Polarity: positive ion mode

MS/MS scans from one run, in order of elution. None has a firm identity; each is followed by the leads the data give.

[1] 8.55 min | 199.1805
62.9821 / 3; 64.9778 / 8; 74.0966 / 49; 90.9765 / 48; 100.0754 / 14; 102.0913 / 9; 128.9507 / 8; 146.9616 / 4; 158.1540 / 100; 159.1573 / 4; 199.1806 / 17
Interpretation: Ion formula probably C11H23N2O+.
Peak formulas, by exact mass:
- m/z 74.0966 C4H12N+
- m/z 100.0754 C5H10NO+ loss of C6H13N
- m/z 102.0913 C5H12NO+ loss of C6H11N
- m/z 158.1540 C9H20NO+ loss of C2H3N
- m/z 199.1806 C11H23N2O+ (precursor)

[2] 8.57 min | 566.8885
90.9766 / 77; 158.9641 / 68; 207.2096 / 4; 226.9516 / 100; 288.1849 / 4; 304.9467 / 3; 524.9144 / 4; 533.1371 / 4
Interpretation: Reads as inorganic or metal-containing ion.

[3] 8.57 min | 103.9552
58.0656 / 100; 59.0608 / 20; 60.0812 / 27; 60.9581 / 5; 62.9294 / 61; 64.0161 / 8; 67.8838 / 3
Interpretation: No confident match or formula.

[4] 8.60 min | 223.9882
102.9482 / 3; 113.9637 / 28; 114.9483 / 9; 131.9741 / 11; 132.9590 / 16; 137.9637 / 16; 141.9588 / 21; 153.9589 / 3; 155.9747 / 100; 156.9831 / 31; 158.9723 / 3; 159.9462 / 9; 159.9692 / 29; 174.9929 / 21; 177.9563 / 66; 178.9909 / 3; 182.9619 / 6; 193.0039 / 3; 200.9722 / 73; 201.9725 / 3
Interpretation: Reads as inorganic or metal-containing ion.

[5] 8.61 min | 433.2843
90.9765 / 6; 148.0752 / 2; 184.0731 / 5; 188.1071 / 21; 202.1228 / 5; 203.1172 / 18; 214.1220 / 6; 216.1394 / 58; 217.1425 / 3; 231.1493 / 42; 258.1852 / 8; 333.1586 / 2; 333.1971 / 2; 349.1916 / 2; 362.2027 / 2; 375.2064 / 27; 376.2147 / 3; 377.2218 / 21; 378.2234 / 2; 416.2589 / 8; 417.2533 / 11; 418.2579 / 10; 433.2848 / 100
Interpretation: Composition C28H37N2O2+; not identified further. Likely class: Quinolines and derivatives.
Peak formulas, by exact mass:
- m/z 188.1071 C12H14NO+
- m/z 202.1228 C13H16NO+
- m/z 203.1172 C12H15N2O+
- m/z 214.1220 C14H16NO+
- m/z 231.1493 C14H19N2O+
- m/z 258.1852 C17H24NO+
- m/z 349.1916 C22H25N2O2+ loss of C6H12
- m/z 375.2064 C24H27N2O2+ loss of C4H10
- m/z 377.2218 C24H29N2O2+ loss of C4H8
- m/z 416.2589 C28H34NO2+ loss of NH3
- m/z 417.2533 C27H33N2O2+ loss of CH4
- m/z 433.2848 C28H37N2O2+ (precursor)

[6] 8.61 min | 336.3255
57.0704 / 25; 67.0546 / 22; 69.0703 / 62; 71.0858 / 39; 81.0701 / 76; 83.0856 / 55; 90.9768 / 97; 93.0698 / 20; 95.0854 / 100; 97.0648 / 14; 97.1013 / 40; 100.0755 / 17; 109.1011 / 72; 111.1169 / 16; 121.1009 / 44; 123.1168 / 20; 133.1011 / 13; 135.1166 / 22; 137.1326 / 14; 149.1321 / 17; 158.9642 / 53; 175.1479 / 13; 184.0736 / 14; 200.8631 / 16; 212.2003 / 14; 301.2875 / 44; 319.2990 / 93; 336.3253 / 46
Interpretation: A weak lead: FA 22:2 amide, C22H41NO, [M+H]+.
Peak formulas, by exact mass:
- m/z 57.0704 C4H9+
- m/z 67.0546 C5H7+
- m/z 69.0703 C5H9+
- m/z 71.0858 C5H11+
- m/z 81.0701 C6H9+
- m/z 83.0856 C6H11+
- m/z 93.0698 C7H9+
- m/z 95.0854 C7H11+
- m/z 97.0648 C6H9O+
- m/z 97.1013 C7H13+
- m/z 100.0755 C5H10NO+
- m/z 109.1011 C8H13+
- m/z 111.1169 C8H15+
- m/z 121.1009 C9H13+
- m/z 123.1168 C9H15+
- m/z 133.1011 C10H13+
- m/z 135.1166 C10H15+
- m/z 137.1326 C10H17+
- m/z 149.1321 C11H17+
- m/z 175.1479 C13H19+
- m/z 212.2003 C13H26NO+
- m/z 319.2990 C22H39O+ loss of NH3
- m/z 336.3253 C22H42NO+ (precursor)

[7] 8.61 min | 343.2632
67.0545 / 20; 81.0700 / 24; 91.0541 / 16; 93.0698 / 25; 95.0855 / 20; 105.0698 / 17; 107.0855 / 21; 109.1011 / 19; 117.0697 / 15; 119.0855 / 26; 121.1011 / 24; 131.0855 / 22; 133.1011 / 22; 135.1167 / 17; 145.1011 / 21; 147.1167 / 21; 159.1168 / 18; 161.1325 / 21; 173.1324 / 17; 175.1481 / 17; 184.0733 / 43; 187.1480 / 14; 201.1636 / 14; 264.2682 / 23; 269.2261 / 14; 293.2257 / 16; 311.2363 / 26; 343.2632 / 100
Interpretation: Mass differences fit CH4O to 311.2363. Low-mass fragments fit 173.1324 C13H17+, 161.1325 C12H17+, 159.1168 C12H15+, 147.1167 C11H15+, 145.1011 C11H13+, 135.1167 C10H15+, 133.1011 C10H13+, 131.0855 C10H11+, 121.1011 C9H13+, 119.0855 C9H11+, 117.0697 C9H9+, 109.1011 C8H13+, 107.0855 C8H11+, 105.0698 C8H9+, 95.0855 C7H11+, 93.0698 C7H9+, 91.0541 C7H7+, 81.0700 C6H9+, 67.0545 C5H7+. Often a marker: 91.0541 (benzyl or tropylium); isomers are possible.

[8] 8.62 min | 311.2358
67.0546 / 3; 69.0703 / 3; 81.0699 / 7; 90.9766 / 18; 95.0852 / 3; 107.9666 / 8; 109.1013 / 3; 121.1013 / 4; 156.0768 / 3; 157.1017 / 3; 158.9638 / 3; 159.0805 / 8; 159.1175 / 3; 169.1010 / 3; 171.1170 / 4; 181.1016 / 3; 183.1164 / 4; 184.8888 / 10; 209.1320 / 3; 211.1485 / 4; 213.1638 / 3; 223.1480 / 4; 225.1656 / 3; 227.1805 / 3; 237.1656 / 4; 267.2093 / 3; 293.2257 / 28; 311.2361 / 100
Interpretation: A weak lead: FA 22:6, C22H32O2, [M+H-H2O]+. A better scan would help confirm this.
Peak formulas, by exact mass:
- m/z 67.0546 C5H7+
- m/z 69.0703 C5H9+
- m/z 81.0699 C6H9+
- m/z 95.0852 C7H11+
- m/z 109.1013 C8H13+
- m/z 121.1013 C9H13+
- m/z 157.1017 C12H13+
- m/z 159.0805 C11H11O+
- m/z 159.1175 C12H15+
- m/z 169.1010 C13H13+
- m/z 171.1170 C13H15+
- m/z 181.1016 C14H13+
- m/z 183.1164 C14H15+
- m/z 209.1320 C16H17+
- m/z 211.1485 C16H19+
- m/z 213.1638 C16H21+ loss of C6H10O
- m/z 223.1480 C17H19+ loss of C5H12O
- m/z 227.1805 C17H23+ loss of C5H8O
- m/z 293.2257 C22H29+ loss of H2O
- m/z 311.2361 C22H31O+ (precursor)

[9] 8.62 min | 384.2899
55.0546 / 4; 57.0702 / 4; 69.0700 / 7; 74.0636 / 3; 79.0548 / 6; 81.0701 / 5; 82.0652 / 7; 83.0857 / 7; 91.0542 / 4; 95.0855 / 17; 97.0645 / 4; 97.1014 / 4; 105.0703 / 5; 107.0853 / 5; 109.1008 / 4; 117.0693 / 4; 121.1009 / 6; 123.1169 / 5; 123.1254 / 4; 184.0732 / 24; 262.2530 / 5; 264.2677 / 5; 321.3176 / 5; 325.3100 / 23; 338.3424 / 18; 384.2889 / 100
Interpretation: Low-mass fragments fit 123.1169 C9H15+, 121.1009 C9H13+, 117.0693 C9H9+, 109.1008 C8H13+, 107.0853 C8H11+, 105.0703 C8H9+, 97.1014 C7H13+, 95.0855 C7H11+, 91.0542 C7H7+, 83.0857 C6H11+, 82.0652 C5H8N+, 81.0701 C6H9+, 79.0548 C6H7+, 69.0700 C5H9+, 57.0702 C4H9+, 55.0546 C4H7+. Often a marker: 91.0542 (benzyl or tropylium); isomers are possible.

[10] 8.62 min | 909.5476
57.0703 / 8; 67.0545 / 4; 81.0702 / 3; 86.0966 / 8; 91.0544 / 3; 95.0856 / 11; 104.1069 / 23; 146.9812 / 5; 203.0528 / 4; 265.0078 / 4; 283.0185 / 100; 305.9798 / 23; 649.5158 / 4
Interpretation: A weak lead: PI 38:4, C47H83O13P, [M+Na]+. This ion alone may not settle the call.
Peak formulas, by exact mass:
- m/z 57.0703 C4H9+
- m/z 67.0545 C5H7+
- m/z 95.0856 C7H11+
- m/z 146.9812 C2H5NaO4P+
- m/z 203.0528 C6H12NaO6+
- m/z 265.0078 C6H11NaO8P+
- m/z 283.0185 C6H13NaO9P+

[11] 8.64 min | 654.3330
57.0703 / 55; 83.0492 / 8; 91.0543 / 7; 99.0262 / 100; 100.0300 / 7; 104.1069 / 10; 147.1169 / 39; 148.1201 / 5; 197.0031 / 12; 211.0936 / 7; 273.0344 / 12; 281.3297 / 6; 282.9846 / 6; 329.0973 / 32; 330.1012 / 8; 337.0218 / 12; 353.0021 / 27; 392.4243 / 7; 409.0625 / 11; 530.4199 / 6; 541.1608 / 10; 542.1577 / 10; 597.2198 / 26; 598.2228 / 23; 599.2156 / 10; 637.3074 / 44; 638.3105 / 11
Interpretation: Ion formula probably C33H54NO8P2+. A better scan would help confirm this.

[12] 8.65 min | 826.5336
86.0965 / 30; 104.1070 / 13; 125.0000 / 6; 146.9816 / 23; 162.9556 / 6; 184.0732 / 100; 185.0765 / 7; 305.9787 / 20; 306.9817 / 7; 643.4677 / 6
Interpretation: Ion formula probably C46H78NNaO8P+. Likely class: Glycerophospholipids. This ion alone may not settle the call.
Peak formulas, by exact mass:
- m/z 86.0965 C5H12N+
- m/z 104.1070 C5H14NO+
- m/z 146.9816 C2H5NaO4P+

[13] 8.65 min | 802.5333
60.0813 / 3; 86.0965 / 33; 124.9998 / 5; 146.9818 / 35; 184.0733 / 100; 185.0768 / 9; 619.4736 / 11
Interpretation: Ion formula probably C44H78NNaO8P+. Likely class: Glycerophospholipids.
Peak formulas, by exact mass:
- m/z 86.0965 C5H12N+
- m/z 146.9818 C2H5NaO4P+
- m/z 619.4736 C41H63O4+

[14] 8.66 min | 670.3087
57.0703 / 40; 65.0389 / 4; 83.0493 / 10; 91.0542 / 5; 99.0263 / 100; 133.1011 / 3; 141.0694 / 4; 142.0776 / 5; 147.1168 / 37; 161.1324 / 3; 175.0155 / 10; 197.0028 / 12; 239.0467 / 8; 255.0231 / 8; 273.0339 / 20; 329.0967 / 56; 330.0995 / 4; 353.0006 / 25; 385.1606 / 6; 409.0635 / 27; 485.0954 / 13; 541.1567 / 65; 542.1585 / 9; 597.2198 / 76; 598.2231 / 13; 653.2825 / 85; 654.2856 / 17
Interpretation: Mass differences fit NH3 to 653.2825. Low-mass fragments fit 147.1168 C11H15+, 83.0493 C5H7O+, 57.0703 C4H9+.

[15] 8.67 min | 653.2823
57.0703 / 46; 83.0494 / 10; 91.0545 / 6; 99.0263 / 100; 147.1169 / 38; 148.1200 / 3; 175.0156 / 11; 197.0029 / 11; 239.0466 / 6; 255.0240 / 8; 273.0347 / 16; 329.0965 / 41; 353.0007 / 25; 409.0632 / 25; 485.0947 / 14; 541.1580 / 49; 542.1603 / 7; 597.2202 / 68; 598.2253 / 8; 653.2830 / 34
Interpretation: Mass differences fit C4H8 to 597.2202. Low-mass fragments fit 147.1169 C11H15+, 91.0545 C7H7+, 83.0494 C5H7O+, 57.0703 C4H9+.

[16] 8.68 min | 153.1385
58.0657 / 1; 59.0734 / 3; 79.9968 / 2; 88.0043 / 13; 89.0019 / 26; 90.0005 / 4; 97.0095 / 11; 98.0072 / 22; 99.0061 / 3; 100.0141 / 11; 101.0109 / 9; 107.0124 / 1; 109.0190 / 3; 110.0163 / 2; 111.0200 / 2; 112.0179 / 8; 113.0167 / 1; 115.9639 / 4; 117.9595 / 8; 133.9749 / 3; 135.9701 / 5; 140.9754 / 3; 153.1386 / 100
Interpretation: Ion formula probably C9H17N2+. A better scan would help confirm this.

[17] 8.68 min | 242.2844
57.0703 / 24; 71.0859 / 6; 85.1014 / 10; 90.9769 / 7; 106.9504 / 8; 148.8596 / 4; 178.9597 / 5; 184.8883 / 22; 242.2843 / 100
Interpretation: Composition C16H36N+; not identified further.

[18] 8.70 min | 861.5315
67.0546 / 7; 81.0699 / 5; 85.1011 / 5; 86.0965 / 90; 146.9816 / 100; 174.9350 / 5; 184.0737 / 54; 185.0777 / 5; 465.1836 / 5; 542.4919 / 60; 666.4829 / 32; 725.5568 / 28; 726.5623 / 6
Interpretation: Low-mass fragments fit 86.0965 C5H12N+, 67.0546 C5H7+.

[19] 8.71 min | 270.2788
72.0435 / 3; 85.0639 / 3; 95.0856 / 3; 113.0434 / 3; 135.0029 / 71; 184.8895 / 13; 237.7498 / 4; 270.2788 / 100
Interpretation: Ion formula probably C17H36NO+. A better scan would help confirm this.
